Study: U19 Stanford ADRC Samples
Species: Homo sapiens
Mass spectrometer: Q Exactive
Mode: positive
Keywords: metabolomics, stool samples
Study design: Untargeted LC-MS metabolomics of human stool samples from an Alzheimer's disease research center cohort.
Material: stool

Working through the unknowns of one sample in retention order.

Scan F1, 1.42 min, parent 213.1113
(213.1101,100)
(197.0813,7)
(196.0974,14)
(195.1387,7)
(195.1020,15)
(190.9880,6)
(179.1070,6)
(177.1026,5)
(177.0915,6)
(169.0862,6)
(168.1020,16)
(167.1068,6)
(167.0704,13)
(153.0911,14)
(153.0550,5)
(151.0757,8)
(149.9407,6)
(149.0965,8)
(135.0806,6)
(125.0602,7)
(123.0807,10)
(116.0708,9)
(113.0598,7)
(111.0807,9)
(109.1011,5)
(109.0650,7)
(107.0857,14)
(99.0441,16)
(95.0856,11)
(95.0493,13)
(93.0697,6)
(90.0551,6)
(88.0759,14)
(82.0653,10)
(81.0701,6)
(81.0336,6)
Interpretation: Mass differences fit H2O to 195.1020, C2H6O to 167.0704, C2H4O2 to 153.0911, CH2O2 + H2O to 149.0965. Low-mass fragments fit 107.0857 C8H11+, 99.0441 C5H7O2+, 88.0759 C4H10NO+. Formula: undetermined. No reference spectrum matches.

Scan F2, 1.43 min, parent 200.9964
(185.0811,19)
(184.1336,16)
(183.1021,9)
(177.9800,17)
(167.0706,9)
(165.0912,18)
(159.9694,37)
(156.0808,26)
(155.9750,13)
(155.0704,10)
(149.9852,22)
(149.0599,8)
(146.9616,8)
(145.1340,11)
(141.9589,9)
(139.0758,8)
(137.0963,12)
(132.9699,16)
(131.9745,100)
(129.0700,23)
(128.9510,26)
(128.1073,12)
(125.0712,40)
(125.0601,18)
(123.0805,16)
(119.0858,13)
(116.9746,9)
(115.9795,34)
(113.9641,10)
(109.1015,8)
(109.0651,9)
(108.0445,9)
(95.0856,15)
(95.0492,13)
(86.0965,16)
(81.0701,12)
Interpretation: Reads as inorganic or metal-containing ion. (p = 0.80)

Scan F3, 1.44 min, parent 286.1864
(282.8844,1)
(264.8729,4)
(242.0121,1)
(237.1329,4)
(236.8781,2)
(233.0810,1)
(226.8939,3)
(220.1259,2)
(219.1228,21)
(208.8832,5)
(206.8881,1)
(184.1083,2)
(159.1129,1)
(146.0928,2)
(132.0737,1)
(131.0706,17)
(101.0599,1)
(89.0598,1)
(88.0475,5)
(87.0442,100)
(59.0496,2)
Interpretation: C11H28NO7+; most likely C11H24O7 as [M+NH4]+. No structure assigned. (p = 0.70).
Ranked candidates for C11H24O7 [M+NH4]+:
15% COC(O)COCCOCCOCCOCCO
85% not listed

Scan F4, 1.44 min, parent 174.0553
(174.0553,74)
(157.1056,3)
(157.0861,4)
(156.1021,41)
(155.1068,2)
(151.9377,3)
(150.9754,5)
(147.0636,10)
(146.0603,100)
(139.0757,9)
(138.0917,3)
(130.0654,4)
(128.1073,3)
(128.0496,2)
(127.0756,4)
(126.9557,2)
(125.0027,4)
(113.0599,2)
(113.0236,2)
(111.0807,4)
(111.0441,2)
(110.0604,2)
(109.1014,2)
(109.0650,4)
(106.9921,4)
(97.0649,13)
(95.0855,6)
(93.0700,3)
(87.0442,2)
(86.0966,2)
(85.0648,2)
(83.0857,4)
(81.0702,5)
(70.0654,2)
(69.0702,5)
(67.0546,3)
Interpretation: Mass differences fit CO to 146.0603. C10H8NO2+; most likely C10H7NO2 as [M+H]+. No structure assigned. (p = 0.73).
Ranked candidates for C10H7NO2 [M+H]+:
21% 2-quinolinecarboxylic acid, O=C(O)c1ccc2ccccc2n1
79% not listed

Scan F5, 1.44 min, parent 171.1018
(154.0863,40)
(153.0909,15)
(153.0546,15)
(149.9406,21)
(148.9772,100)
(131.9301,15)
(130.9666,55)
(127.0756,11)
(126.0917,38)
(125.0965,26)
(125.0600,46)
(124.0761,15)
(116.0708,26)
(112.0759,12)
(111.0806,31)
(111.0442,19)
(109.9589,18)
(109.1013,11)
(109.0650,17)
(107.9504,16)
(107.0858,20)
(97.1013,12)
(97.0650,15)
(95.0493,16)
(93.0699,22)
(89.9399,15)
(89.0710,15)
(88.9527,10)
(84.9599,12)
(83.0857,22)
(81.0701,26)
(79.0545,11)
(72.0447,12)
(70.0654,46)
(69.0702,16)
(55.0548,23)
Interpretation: Mass differences fit CH2O2 to 125.0965, C2H6O to 125.0600, C2H4O2 to 111.0806, CH2O2 + H2O to 107.0858. Low-mass fragments fit 126.0917 C7H12NO+, 125.0600 C7H9O2+, 111.0806 C7H11O+. Formula: undetermined. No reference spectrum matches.

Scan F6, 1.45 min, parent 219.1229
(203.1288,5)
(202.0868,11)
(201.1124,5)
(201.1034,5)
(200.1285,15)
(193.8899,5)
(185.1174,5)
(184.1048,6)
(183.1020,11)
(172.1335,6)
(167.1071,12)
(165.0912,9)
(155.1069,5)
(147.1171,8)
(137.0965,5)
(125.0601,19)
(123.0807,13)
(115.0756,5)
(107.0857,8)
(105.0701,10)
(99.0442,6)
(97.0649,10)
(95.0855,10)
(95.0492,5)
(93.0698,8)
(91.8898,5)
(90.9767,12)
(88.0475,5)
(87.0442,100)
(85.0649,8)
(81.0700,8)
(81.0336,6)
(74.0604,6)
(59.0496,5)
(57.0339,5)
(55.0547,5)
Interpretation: Mass differences fit 2 H2O to 183.1020. C10H19O5+; most likely C10H18O5 as [M+H]+. No structure assigned. (p = 0.85)

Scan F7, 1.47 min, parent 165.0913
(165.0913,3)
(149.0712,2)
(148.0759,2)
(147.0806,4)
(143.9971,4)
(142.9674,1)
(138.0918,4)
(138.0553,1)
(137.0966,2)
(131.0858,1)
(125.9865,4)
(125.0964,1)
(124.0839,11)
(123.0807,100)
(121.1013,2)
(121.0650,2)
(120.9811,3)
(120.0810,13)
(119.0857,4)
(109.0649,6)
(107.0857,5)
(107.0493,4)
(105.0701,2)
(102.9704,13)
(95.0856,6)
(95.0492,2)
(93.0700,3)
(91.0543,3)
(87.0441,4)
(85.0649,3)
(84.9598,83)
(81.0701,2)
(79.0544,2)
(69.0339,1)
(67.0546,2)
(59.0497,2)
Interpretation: Mass differences fit C2H2O to 123.0807. Low-mass fragments fit 123.0807 C8H11O+, 120.0810 C8H10N+, 95.0856 C7H11+. Formula: undetermined. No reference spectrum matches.

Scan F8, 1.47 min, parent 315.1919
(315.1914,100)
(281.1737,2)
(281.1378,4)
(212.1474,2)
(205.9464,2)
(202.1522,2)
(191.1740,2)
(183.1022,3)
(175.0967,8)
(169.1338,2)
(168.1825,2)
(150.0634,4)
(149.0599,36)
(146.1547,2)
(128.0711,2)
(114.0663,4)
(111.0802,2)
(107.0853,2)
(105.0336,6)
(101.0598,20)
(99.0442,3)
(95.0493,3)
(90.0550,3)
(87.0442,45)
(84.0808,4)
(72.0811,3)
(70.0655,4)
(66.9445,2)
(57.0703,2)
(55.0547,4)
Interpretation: Best ion formula, uncertain: C15H27N2O5+. (p = 0.53)

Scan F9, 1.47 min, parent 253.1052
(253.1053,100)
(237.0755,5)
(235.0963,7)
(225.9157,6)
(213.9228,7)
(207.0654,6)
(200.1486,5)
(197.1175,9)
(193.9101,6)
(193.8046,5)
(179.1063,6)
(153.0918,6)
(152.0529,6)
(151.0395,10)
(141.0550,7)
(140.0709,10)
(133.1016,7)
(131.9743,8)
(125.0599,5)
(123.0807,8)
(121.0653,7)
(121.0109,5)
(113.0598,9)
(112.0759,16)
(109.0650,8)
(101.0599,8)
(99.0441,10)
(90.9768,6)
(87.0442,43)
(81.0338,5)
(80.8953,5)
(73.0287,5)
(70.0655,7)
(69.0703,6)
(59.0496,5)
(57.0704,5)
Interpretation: Low-mass fragments fit 112.0759 C6H10NO+, 99.0441 C5H7O2+, 87.0442 C4H7O2+. Formula: undetermined. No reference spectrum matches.

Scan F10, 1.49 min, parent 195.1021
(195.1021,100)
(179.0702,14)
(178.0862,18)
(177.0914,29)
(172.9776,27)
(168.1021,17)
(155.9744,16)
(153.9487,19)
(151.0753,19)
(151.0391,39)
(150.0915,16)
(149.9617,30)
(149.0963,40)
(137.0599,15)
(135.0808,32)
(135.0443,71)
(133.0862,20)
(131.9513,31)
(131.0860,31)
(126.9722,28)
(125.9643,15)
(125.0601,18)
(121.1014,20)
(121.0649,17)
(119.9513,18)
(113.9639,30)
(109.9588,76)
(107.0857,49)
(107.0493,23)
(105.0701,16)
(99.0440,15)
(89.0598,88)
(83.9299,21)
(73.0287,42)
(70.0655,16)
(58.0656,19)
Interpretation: Mass differences fit H2O to 177.0914, CH2O2 to 149.0963, C2H4O2 to 135.0808, CH2O2 + H2O to 131.0860. Low-mass fragments fit 107.0857 C8H11+, 89.0598 C4H9O2+, 73.0287 C3H5O2+. Commonly read as 89.0598 (polyethylene glycol unit), though other structures fit. Formula: undetermined. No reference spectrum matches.

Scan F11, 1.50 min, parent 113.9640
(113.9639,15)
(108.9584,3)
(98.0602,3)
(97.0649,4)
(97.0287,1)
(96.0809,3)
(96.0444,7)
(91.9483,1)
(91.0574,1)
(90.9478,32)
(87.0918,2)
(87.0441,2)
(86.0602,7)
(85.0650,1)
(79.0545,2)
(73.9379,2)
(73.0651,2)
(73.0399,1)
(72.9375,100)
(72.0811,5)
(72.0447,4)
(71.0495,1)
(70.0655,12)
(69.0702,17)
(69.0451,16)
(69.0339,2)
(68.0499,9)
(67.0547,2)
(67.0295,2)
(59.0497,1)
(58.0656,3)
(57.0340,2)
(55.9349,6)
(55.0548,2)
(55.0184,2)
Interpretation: Probably not a sample metabolite as such: iron adduct ion, FeC2H4NO+. (p = 0.97)

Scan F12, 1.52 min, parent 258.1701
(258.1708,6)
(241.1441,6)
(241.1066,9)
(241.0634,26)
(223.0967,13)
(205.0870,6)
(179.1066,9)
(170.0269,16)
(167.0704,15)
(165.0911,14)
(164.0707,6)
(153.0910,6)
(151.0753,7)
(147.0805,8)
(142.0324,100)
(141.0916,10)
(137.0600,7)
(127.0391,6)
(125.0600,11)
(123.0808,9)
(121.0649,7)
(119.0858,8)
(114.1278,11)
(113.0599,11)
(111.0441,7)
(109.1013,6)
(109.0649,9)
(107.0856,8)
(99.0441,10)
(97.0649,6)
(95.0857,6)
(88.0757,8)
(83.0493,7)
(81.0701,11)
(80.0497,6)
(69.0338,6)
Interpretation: Best ion formula, uncertain: C13H24NO4+. Some main peaks are unassigned, so the spectrum may be mixed.

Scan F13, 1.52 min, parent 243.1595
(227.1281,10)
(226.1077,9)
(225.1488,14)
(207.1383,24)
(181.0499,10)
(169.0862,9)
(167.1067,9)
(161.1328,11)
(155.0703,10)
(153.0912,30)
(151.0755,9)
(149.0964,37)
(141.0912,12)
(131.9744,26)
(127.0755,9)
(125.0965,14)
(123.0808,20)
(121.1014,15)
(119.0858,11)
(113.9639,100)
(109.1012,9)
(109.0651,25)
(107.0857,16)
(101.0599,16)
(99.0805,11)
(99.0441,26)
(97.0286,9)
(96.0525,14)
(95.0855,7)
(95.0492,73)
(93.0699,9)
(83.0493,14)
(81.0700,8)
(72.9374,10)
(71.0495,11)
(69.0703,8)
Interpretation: Mass differences fit H2O to 225.1488, 2 H2O to 207.1383. C13H23O4+; most likely C13H22O4 as [M+H]+. No structure assigned. (p = 0.93)

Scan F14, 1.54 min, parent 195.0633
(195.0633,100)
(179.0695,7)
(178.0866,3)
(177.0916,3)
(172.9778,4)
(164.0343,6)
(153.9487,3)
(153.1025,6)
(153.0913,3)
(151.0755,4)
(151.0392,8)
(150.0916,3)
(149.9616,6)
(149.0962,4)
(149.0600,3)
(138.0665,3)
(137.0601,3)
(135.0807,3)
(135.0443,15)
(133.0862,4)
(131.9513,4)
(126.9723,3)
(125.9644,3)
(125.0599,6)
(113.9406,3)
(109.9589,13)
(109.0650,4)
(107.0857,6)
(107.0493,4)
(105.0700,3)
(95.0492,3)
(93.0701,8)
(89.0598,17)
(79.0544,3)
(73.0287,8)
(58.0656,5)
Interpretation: Best ion formula, uncertain: C8H12NaO4+. This ion alone may not settle the call.

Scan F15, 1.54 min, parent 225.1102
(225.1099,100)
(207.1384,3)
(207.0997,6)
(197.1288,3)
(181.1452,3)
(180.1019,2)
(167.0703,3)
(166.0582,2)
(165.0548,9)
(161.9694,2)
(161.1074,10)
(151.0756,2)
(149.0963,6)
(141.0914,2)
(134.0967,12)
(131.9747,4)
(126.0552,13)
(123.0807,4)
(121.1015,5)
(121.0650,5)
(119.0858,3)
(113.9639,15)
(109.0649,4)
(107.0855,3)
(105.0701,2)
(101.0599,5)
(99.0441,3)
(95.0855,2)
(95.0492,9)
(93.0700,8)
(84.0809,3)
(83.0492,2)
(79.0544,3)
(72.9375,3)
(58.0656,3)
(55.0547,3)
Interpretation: Mass differences fit H2O to 207.0997. Low-mass fragments fit 161.1074 C10H13N2+, 134.0967 C9H12N+, 101.0599 C5H9O2+. Formula: undetermined. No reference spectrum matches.

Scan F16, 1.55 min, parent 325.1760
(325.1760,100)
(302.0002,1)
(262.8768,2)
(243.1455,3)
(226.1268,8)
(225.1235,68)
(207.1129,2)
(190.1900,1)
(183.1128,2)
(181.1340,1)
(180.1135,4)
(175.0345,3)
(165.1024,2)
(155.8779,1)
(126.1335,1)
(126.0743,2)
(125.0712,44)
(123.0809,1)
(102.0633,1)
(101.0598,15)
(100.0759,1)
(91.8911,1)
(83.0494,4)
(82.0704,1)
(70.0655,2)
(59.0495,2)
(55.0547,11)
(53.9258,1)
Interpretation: Best ion formula, uncertain: C16H25N2O5+. This scan alone may not settle the call. (p = 0.79)
